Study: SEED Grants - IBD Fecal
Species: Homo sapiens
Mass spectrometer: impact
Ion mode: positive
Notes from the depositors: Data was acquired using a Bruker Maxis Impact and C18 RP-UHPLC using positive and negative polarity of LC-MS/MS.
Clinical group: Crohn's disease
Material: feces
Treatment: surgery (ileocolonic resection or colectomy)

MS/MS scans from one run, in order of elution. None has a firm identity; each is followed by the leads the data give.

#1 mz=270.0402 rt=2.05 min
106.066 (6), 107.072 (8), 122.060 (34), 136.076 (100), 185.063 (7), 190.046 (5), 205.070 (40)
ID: Likely formula C9H10F3NO3S ([M+H]+, ion C9H11F3NO3S+). Class: Pyridines and derivatives. Confidence 0.87.
Chance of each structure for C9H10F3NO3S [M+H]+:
- Cc1c(OCC(F)(F)F)ccnc1CS(=O)O 48%
- not listed 52%
Peaks:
- 190.046 C8H7F3NO+ loss of CH4O2S
- 122.060 C7H8NO+ loss of C2H3F3O2S
- 106.066 C4H9FNO+ loss of C5H2F2O2S

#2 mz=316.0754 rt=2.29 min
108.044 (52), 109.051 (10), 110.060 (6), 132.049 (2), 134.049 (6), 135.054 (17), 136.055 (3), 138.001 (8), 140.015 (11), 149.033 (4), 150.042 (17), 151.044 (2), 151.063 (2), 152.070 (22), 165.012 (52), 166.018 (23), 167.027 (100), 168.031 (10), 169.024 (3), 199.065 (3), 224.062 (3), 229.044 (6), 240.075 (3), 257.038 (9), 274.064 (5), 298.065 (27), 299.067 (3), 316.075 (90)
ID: Likely formula C15H13N3O3S ([M+H]+, ion C15H14N3O3S+). Confidence 0.84.
Peaks:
- 316.075 C15H14N3O3S+ (precursor)
- 298.065 C15H12N3O2S+ loss of H2O
- 274.064 C13H12N3O2S+ loss of C2H2O
- 257.038 C13H9N2O2S+ loss of C2H5NO
- 167.027 C7H7N2OS+ loss of C8H7NO2
- 166.018 C7H6N2OS+•
- 165.012 C7H5N2OS+ loss of C8H9NO2
- 152.070 C8H10NO2+ loss of C7H4N2OS
- 150.042 C7H6N2O2+•
- 138.001 C6H4NOS+ loss of C9H10N2O2
- 135.054 C7H7N2O+ loss of C8H7NO2S
- 110.060 C6H8NO+
- 109.051 C6H7NO+•
- 108.044 C6H6NO+

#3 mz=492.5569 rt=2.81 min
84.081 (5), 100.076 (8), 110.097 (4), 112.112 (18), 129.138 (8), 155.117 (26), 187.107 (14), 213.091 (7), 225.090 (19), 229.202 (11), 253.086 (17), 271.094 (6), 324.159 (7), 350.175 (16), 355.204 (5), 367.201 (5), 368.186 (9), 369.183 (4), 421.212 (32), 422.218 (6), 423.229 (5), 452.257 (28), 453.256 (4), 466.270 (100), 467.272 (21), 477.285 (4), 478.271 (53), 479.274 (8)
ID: Fragments with one fitting formula: 155.117 C8H15N2O+, 112.112 C7H14N+, 100.076 C5H10NO+. No formula scored well. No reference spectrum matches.

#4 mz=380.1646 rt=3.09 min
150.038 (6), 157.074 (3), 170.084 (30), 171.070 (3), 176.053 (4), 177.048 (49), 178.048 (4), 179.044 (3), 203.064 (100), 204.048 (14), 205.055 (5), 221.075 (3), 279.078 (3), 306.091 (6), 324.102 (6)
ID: Formula candidates: C18H26N3O4S+ (score 0.17, explains 72%). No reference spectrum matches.

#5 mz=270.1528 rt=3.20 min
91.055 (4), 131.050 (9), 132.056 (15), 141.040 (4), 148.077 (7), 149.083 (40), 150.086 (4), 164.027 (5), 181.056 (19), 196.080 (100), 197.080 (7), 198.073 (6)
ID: Formula candidates: C14H24NO2S+ (score 0.10, explains 47%). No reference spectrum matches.

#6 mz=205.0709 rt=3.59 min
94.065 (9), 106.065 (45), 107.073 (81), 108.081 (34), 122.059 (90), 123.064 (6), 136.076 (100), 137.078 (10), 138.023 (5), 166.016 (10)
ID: Fragments with one fitting formula: 136.076 C8H10NO+, 106.065 C7H8N+, 94.065 C6H8N+. Possible markers: 136.076 (tyrosine immonium). No formula scored well. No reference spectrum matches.

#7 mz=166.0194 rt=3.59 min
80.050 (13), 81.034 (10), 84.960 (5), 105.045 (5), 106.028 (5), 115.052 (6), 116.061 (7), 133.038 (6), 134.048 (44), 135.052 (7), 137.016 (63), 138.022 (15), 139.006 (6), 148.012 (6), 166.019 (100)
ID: Fragments with one fitting formula: 105.045 C6H5N2+. No formula scored well. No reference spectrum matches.

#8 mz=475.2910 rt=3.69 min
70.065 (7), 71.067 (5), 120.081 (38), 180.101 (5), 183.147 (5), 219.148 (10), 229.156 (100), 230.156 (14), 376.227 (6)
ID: Composition C25H39N4O5+; not identified further. A better scan would help confirm this.

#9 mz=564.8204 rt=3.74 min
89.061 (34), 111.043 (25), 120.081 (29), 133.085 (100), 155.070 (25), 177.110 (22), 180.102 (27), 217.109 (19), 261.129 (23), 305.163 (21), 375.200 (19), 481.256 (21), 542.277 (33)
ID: Fragments with one fitting formula: 155.070 C8H11O3+, 120.081 C8H10N+. Possible markers: 120.081 (phenylalanine immonium). No formula scored well. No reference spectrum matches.

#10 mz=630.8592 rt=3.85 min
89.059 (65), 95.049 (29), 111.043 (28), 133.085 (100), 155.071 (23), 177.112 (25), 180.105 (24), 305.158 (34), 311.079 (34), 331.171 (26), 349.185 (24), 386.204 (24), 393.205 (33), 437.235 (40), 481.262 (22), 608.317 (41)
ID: Fragments with one fitting formula: 133.085 C6H13O3+, 95.049 C6H7O+, 89.059 C4H9O2+. Possible markers: 133.085 (polyethylene glycol unit), 89.059 (polyethylene glycol unit). No formula scored well. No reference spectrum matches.

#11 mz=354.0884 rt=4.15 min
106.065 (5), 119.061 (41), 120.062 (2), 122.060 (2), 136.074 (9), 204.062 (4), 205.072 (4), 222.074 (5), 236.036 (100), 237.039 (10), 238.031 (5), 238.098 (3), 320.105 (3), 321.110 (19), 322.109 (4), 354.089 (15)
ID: Likely Cc1c(OCC(F)(F)F)ccnc1CSc1nc2ccccc2[nH]1 (C16H14F3N3OS, [M+H]+). Class: Benzimidazoles. Confidence 0.82.
Chance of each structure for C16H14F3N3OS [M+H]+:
- Cc1c(OCC(F)(F)F)ccnc1CSc1nc2ccccc2[nH]1 82%
- not listed 18%
Peaks:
- 354.089 C16H15F3N3OS+ (precursor)
- 236.036 C9H9F3NOS+ (piece *SCc1nccc(OCC(F)(F)F)c1C)
- 222.074 C12H13FNS+ loss of C4H2F2N2O
- 106.065 C7H8N+

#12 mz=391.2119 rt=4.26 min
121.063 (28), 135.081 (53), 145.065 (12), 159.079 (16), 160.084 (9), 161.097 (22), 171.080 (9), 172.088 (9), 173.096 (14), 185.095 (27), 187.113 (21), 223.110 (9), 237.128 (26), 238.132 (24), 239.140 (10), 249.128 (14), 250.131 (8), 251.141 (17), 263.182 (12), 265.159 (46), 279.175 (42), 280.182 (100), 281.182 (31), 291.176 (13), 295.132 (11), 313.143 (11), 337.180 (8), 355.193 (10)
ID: Fragments with one fitting formula: 135.081 C9H11O+. No formula scored well. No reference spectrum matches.

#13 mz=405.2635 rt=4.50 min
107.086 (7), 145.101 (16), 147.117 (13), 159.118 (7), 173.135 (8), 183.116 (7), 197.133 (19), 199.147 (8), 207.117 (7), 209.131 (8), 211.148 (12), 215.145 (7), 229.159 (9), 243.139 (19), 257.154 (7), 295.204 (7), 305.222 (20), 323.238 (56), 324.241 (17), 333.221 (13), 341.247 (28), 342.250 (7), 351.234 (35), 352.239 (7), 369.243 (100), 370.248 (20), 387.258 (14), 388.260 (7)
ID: Likely formula C24H36O5 ([M+H]+, ion C24H37O5+). Class: Steroids and steroid derivatives. Confidence 0.94.
Chance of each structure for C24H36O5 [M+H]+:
- 7beta-hydroxy-3,12-dioxo-5beta-cholan-24-oate, CC(CCC(=O)O)C1CCC2C3C(O)CC4CC(=O)CCC4(C)C3CC(=O)C12C 9%
- 3alpha-Hydroxy-11,12-dioxo-5beta-cholan-24-oic Acid, CC(CCC(=O)O)C1CCC2C3CCC4CC(O)CCC4(C)C3C(=O)C(=O)C12C 4%
- not listed 87%
Peaks:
- 369.243 C24H33O3+ loss of 2 H2O
- 341.247 C23H33O2+ loss of CH2O2 + H2O
- 333.221 C24H29O+ loss of H8O4
- 257.154 C17H21O2+ loss of C7H16O3
- 243.139 C16H19O2+ loss of C8H18O3
- 229.159 C16H21O+ loss of C8H16O4
- 211.148 C16H19+ loss of C8H18O5
- 207.117 C16H15+ loss of C8H22O5
- 199.147 C15H19+
- 183.116 C14H15+
- 147.117 C11H15+
- 145.101 C11H13+
- 107.086 C8H11+

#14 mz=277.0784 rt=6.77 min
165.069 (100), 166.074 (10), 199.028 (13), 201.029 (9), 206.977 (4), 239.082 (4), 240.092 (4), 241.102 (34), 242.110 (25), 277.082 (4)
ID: [M+H-H2O]+ of C19H15ClO; a weak lead is (2-Chlorophenyl)diphenylmethanol, OC(c1ccccc1)(c1ccccc1)c1ccccc1Cl or something close to it. Class: Triphenyl compounds. Confidence 0.52.
Chance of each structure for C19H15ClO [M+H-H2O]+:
- (2-Chlorophenyl)diphenylmethanol, OC(c1ccccc1)(c1ccccc1)c1ccccc1Cl 44%
- not listed 56%
Peaks:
- 241.102 C19H13+ loss of HCl
- 165.069 C13H9+ loss of C6H5Cl

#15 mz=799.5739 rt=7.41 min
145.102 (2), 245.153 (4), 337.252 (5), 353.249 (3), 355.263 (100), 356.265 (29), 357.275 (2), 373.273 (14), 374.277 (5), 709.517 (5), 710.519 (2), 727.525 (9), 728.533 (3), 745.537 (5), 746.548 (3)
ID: [M+H]+ of C48H78O9; a weak lead is CC(CCC(=O)OC1CCC2(C)C(C1)CC(O)C1C2CC(O)C2(C)C(C(C)CCC(=O)O)CCC12)C1CCC2C3C(O)CC4CC(O)CCC4(C)C3CC(O)C12C or something close to it. Confidence 0.51.
Chance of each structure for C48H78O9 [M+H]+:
- CC(CCC(=O)OC1CCC2(C)C(C1)CC(O)C1C2CC(O)C2(C)C(C(C)CCC(=O)O)CCC12)C1CCC2C3C(O)CC4CC(O)CCC4(C)C3CC(O)C12C 22%
- CC(CCC(=O)OC(=O)CCC(C)C1CCC2C3C(O)CC4CC(O)CCC4(C)C3CC(O)C12C)C1CCC2C3C(O)CC4CC(O)CCC4(C)C3CC(O)C12C 22%
- not listed 56%
Peaks:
- 745.537 C48H73O6+ loss of 3 H2O
- 709.517 C48H69O4+ loss of H10O5
- 373.273 C24H37O3+
- 355.263 C24H35O2+
- 337.252 C24H33O+

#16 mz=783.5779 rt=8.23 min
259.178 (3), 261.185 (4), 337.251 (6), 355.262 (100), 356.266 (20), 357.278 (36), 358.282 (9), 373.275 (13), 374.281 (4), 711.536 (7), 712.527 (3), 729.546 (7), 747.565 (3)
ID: [M+H]+ of C48H78O8; a weak lead is CC(CCC(=O)O)C1CCC2C3C(O)CC4CC(OC(=O)CCC(C)C5CCC6C7C(O)CC8CC(O)CCC8(C)C7CC(O)C56C)CCC4(C)C3CCC12C or something close to it. Confidence 0.51.
Chance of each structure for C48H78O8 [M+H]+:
- CC(CCC(=O)O)C1CCC2C3C(O)CC4CC(OC(=O)CCC(C)C5CCC6C7C(O)CC8CC(O)CCC8(C)C7CC(O)C56C)CCC4(C)C3CCC12C 25%
- CC(CCC(=O)OC1CCC2(C)C(C1)CC(O)C1C2CC(O)C2(C)C(C(C)CCC(=O)O)CCC12)C1CCC2C3CCC4CC(O)CCC4(C)C3CC(O)C12C 12%
- CC(CCC(=O)OC1CCC2(C)C(C1)CC(O)C1C2CC(O)C2(C)C(C(C)CCC(=O)O)CCC12)C1CCC2C3C(O)CC4CC(O)CCC4(C)C3CCC12C 7%
- not listed 56%
Peaks:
- 729.546 C48H73O5+ loss of 3 H2O
- 711.536 C48H71O4+ loss of H8O4
- 357.278 C24H37O2+
- 355.262 C24H35O2+
- 337.251 C24H33O+
